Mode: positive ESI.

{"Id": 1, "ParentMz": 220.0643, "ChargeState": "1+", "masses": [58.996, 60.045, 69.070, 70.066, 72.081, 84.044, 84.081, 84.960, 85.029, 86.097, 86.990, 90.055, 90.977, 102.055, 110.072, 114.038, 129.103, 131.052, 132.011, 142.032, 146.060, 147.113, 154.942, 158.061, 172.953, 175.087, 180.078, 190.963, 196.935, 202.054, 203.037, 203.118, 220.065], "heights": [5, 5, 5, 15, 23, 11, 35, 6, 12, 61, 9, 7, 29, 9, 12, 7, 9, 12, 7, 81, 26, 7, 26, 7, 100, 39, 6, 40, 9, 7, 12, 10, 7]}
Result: Mass differences fit NH3 to 203.037. Ion formula probably C8H14NO4S+. The call may need more than this one scan. Retention time: 1.0 min.

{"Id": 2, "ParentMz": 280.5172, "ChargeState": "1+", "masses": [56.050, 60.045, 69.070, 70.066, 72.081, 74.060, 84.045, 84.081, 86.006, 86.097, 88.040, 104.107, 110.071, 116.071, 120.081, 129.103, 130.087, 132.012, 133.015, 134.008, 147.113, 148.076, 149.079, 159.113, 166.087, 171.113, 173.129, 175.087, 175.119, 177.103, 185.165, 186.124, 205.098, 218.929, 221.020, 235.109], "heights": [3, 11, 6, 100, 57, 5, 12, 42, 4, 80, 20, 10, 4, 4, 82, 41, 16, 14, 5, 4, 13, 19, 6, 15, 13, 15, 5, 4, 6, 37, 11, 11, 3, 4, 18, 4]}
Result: By mass alone: 72.081 C4H10N+, 70.066 C4H8N+, 69.070 C5H9+, 60.045 C2H6NO+. Commonly read as 70.066 (proline immonium), though other structures fit. Retention time: 0.9 min.

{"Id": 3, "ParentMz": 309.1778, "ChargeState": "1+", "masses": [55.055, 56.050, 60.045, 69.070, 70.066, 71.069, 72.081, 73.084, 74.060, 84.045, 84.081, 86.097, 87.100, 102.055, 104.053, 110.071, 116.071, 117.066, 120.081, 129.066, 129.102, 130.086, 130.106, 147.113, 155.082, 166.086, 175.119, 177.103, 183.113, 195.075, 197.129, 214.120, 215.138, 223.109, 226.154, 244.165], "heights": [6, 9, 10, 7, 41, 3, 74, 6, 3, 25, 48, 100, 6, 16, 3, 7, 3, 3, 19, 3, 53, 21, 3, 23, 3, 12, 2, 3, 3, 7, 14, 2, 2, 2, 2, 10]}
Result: Ion C16H25N2O4+, likely [M+H]+ of C16H24N2O4; structure open. Estimated probability 0.73. Retention time: 1.0 min.

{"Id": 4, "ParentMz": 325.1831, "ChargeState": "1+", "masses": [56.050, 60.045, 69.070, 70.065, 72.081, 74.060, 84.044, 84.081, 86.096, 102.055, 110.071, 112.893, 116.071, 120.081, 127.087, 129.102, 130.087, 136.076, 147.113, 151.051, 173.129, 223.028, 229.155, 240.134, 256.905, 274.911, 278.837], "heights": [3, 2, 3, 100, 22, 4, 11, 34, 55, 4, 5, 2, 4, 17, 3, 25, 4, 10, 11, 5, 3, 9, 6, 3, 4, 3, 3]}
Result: By mass alone: 120.081 C8H10N+, 86.096 C5H12N+, 84.081 C5H10N+, 72.081 C4H10N+, 70.065 C4H8N+. Commonly read as 120.081 (phenylalanine immonium), 86.096 (leucine or isoleucine immonium), 84.081 (lysine or pipecolate immonium), though other structures fit. Retention time: 1.8 min.

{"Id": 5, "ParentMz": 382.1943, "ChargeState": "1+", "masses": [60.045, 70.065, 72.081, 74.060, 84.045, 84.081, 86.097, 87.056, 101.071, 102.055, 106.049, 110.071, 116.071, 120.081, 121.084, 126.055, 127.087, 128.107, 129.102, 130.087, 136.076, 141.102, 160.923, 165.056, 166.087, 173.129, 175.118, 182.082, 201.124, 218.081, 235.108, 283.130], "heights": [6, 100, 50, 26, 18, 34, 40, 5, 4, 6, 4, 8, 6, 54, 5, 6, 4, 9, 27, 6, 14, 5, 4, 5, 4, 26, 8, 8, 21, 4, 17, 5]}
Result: Ion formula probably C16H29N3NaO6+. Another ion of the same compound would help confirm this. Estimated probability 0.70. Retention time: 1.2 min.

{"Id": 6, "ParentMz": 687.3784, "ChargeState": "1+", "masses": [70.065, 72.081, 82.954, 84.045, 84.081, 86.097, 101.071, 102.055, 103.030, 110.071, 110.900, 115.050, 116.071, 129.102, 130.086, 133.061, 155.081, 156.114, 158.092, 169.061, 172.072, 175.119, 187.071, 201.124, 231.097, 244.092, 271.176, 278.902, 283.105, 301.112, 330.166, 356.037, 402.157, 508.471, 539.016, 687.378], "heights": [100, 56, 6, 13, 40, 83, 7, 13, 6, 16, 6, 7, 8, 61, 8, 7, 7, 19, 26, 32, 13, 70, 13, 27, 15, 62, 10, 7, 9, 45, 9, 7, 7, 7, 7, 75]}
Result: By mass alone: 129.102 C6H13N2O+, 86.097 C5H12N+, 84.081 C5H10N+, 72.081 C4H10N+, 70.065 C4H8N+. Commonly read as 86.097 (leucine or isoleucine immonium), 84.081 (lysine or pipecolate immonium), 70.065 (proline immonium), though other structures fit. Retention time: 2.1 min.

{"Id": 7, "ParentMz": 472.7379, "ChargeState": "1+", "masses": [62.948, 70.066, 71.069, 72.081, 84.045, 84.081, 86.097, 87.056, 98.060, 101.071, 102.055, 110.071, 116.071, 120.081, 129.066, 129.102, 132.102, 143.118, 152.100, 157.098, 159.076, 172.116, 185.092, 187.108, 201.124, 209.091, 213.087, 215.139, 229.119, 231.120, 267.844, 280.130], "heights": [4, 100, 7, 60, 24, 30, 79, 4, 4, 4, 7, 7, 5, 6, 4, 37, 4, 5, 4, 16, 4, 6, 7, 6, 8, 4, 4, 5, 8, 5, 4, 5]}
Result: By mass alone: 129.102 C6H13N2O+, 86.097 C5H12N+, 84.081 C5H10N+, 72.081 C4H10N+, 70.066 C4H8N+. Commonly read as 86.097 (leucine or isoleucine immonium), 84.081 (lysine or pipecolate immonium), 70.066 (proline immonium), though other structures fit. Retention time: 1.8 min.

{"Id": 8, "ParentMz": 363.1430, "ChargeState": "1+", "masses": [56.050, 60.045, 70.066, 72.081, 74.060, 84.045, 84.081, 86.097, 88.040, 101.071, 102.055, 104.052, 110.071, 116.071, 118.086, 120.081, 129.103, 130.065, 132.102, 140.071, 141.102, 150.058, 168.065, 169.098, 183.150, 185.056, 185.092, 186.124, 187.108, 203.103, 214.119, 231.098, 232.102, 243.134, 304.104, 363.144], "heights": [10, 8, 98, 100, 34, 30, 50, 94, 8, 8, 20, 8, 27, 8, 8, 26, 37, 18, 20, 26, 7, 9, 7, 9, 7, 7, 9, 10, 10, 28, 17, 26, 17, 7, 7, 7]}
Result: By mass alone: 129.103 C6H13N2O+, 86.097 C5H12N+, 84.081 C5H10N+, 72.081 C4H10N+, 70.066 C4H8N+. Commonly read as 86.097 (leucine or isoleucine immonium), 84.081 (lysine or pipecolate immonium), 70.066 (proline immonium), though other structures fit. Retention time: 1.0 min.
